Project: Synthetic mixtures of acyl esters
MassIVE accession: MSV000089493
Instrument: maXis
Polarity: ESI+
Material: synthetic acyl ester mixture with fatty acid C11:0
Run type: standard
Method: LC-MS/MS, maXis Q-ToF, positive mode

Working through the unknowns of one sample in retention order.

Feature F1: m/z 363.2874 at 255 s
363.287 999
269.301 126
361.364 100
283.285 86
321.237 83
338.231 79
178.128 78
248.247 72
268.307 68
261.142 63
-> Composition C21H40NaO3+; not identified further. This ion alone may not settle the call.

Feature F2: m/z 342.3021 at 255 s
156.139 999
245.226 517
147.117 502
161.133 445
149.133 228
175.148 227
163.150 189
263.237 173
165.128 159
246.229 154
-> [M+H]+ of C20H39NO3; a weak lead is 12-(octanoylamino)dodecanoic acid, CCCCCCCC(=O)NCCCCCCCCCCCC(=O)O or something close to it. A better scan would help confirm this.
Chance of each structure for C20H39NO3 [M+H]+: 12-(octanoylamino)dodecanoic acid, CCCCCCCC(=O)NCCCCCCCCCCCC(=O)O, p=50%; other, p=50%
Peaks: m/z 147.117 C11H15+; m/z 149.133 C11H17+; m/z 156.139 C9H18NO+; m/z 161.133 C12H17+; m/z 165.128 C11H17O+; m/z 175.148 C13H19+; m/z 245.226 C18H29+ loss of C2H11NO3; m/z 263.237 C18H31O+ loss of C2H9NO2

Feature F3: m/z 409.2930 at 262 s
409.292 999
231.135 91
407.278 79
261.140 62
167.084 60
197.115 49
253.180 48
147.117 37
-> Composition C22H42NaO5+; not identified further. This ion alone may not settle the call.

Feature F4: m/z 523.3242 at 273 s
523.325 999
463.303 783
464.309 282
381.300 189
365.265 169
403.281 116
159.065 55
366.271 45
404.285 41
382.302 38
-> [M+Na]+ of C27H48O8; a weak lead is 2,3-diacetyloxypropyl 12-acetyloxyoctadecanoate, CCCCCCC(CCCCCCCCCCC(=O)OCC(COC(C)=O)OC(C)=O)OC(C)=O or something close to it.
Chance of each structure for C27H48O8 [M+Na]+: 2,3-diacetyloxypropyl 12-acetyloxyoctadecanoate, CCCCCCC(CCCCCCCCCCC(=O)OCC(COC(C)=O)OC(C)=O)OC(C)=O, p=37%; 1,3-diacetyloxypropan-2-yl 12-acetyloxyoctadecanoate, CCCCCCC(CCCCCCCCCCC(=O)OC(COC(C)=O)COC(C)=O)OC(C)=O, p=7%; CCCCCCCC(CCCCCCCCCC(=O)OCC(COC(C)=O)OC(C)=O)OC(C)=O, p=6%; 2,3-diacetyloxypropyl 3-acetyloxyoctadecanoate, CCCCCCCCCCCCCCCC(CC(=O)OCC(COC(C)=O)OC(C)=O)OC(C)=O, p=3%; other, p=47%
Peaks: m/z 159.065 C7H11O4+; m/z 365.265 C20H38NaO4+; m/z 381.300 C23H41O4+; m/z 403.281 C23H40NaO4+; m/z 463.303 C25H44NaO6+ loss of C2H4O2; m/z 523.325 precursor

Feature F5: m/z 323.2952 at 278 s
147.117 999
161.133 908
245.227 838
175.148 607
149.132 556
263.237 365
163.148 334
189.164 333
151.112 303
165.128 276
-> Tentatively the lipid FA 18:2 ester of isopropanol (C21H38O2, [M+H]+).
Peaks: m/z 147.117 C11H15+; m/z 149.132 C11H17+; m/z 151.112 C10H15O+; m/z 161.133 C12H17+; m/z 163.148 C12H19+; m/z 165.128 C11H17O+; m/z 175.148 C13H19+; m/z 245.227 C18H29+ loss of C3H10O2; m/z 263.237 C18H31O+ loss of C3H8O

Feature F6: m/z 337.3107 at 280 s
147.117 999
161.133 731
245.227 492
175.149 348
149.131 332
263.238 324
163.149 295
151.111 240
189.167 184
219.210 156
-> Formula candidates: C22H41O2+ 0.47. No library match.

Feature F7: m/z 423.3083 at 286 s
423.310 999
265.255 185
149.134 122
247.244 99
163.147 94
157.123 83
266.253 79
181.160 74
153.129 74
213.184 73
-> Best ion formula, uncertain: C23H44NaO5+. A better scan would help confirm this.

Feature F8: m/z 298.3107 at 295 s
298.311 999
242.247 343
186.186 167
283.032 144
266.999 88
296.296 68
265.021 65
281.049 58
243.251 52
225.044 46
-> Composition C19H40NO+; not identified further.
